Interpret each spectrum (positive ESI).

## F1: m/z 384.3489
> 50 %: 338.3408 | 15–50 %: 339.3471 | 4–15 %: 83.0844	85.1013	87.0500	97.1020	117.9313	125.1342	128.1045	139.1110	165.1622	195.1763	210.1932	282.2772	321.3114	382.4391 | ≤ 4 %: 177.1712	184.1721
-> Ion formula probably C23H46NO3+. tR 462 s.
Peaks: 83.0844 C6H11+; 85.1013 C6H13+; 97.1020 C7H13+; 139.1110 C9H15O+; 282.2772 C18H36NO+ loss of C5H10O2; 338.3408 C22H44NO+ loss of CH2O2

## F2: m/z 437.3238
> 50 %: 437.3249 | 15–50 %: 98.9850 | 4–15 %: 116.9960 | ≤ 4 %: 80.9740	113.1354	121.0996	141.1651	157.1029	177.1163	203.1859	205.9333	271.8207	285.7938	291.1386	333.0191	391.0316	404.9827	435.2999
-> Ion formula probably C24H46NaO5+. This ion alone may not settle the call. tR 463 s.

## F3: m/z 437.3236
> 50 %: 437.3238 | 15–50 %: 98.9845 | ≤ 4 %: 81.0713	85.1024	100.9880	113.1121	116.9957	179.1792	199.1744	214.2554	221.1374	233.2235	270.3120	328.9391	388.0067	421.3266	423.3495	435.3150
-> Ion formula probably C24H46NaO5+. This ion alone may not settle the call. tR 464 s.
Peaks: 179.1792 C13H23+; 437.3238 C24H46NaO5+ precursor

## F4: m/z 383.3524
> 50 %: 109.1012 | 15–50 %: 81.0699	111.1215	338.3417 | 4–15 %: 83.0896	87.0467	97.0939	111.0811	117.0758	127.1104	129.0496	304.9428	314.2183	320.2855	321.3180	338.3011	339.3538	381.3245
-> Ion formula probably C24H47O3+. tR 470 s.
Peaks: 81.0699 C6H9+; 109.1012 C8H13+; 111.0811 C7H11O+
Structure candidates for C24H46O3 [M+H]+, most likely first: 4-(oxolan-2-yl)butan-2-yl hexadecanoate, CCCCCCCCCCCCCCCC(=O)OC(C)CCC1CCCO1 (14%); CCC(CC(C)C1CCC(O)CC1)C1CCC(OC(C)OC(C)(C)C)CC1 (4%); other (82%)

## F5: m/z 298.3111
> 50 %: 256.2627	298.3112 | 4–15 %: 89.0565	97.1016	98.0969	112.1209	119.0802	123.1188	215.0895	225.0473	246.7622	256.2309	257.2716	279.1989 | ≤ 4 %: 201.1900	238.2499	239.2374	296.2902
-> C19H40NO+; most likely C19H39NO as [M+H]+. No structure assigned. Class: Fatty Acyls. A better scan would help confirm this. tR 471 s.
Peaks: 97.1016 C7H13+; 98.0969 C6H12N+; 256.2627 C16H34NO+ loss of C3H6; 298.3112 C19H40NO+ precursor
Structure candidates for C19H39NO [M+H]+, most likely first: Palmitoylisopropylamide, CCCCCCCCCCCCCCCC(=O)NC(C)C (30%); Hexadecanoic acid propylamide, CCCCCCCCCCCCCCCC(=O)NCCC (3%); other (67%)

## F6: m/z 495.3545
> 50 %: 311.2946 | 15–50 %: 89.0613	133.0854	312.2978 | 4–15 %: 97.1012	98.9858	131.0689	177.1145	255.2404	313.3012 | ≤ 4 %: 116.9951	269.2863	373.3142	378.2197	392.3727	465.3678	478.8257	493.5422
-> Ion formula probably C24H52N2O6P+. A better scan would help confirm this. tR 473 s.
Peaks: 97.1012 C7H13+; 311.2946 C20H39O2+ loss of C4H13N2O4P

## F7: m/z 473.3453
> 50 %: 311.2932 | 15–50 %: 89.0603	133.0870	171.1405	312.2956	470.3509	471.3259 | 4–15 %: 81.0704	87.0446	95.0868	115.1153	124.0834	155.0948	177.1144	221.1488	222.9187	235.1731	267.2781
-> Ion formula probably C26H49O7+. tR 474 s.
Peaks: 81.0704 C6H9+; 87.0446 C4H7O2+; 311.2932 C20H39O2+ loss of C6H10O5

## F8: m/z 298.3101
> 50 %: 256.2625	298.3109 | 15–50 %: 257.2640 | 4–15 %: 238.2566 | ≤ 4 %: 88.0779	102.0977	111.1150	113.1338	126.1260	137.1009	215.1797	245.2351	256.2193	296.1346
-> C19H40NO+; most likely C19H39NO as [M+H]+. No structure assigned. A better scan would help confirm this. tR 476 s.
Peaks: 256.2625 C16H34NO+ loss of C3H6; 298.3109 C19H40NO+ precursor
Structure candidates for C19H39NO [M+H]+, most likely first: Hexadecanoic acid propylamide, CCCCCCCCCCCCCCCC(=O)NCCC (24%); Palmitoylisopropylamide, CCCCCCCCCCCCCCCC(=O)NC(C)C (5%); other (71%)

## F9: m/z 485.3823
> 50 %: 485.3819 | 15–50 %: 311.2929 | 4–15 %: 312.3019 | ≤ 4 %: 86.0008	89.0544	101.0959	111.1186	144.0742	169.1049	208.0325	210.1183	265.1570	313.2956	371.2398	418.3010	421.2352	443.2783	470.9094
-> Ion formula probably C28H53O6+. tR 476 s.
Peaks: 101.0959 C6H13O+; 311.2929 C20H39O2+ loss of C8H14O4; 371.2398 C20H35O6+ loss of C8H18; 485.3819 C28H53O6+ precursor

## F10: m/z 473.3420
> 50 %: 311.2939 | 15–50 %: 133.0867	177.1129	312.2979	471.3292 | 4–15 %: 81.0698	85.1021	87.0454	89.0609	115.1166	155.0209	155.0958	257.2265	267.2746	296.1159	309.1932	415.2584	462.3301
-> By mass alone: 81.0698 C6H9+. No confident formula. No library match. tR 476 s.

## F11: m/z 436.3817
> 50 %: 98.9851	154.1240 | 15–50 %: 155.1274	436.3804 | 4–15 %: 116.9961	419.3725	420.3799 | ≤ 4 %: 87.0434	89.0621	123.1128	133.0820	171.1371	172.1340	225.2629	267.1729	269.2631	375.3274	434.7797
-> C27H50NO3+; most likely C27H49NO3 as [M+H]+. No structure assigned. Some main peaks are unassigned, so the spectrum may be mixed. tR 477 s.

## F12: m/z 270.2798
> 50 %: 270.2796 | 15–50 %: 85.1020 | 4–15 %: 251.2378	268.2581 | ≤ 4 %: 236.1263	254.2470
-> C17H36NO+; most likely C17H35NO as [M+H]+. No structure assigned. tR 480 s.
Peaks: 85.1020 C6H13+ loss of C11H23NO; 254.2470 C16H32NO+ loss of CH4; 270.2796 C17H36NO+ precursor

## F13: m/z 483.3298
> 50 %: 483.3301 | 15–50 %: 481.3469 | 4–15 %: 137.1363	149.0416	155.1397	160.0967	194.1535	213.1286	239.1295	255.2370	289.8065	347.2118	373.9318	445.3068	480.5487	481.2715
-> Ion formula probably C25H48NaO7+. This ion alone may not settle the call. tR 480 s.

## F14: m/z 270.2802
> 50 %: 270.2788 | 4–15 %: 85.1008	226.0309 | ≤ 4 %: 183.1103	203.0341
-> Ion formula probably C17H36NO+. tR 481 s.

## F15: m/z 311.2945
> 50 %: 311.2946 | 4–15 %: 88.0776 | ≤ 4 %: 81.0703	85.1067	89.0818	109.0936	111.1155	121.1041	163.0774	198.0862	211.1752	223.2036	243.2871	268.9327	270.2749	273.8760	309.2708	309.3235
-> Composition C20H39O2+; not identified further. A better scan would help confirm this. tR 482 s.

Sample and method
Sample origin: Homo sapiens
Acquired on: maXis
Study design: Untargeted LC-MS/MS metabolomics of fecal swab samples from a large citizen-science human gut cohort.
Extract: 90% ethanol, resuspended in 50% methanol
Material: feces
Clinical group: healthy
Study: AmericanGut3K dataset
Tags: Fecal
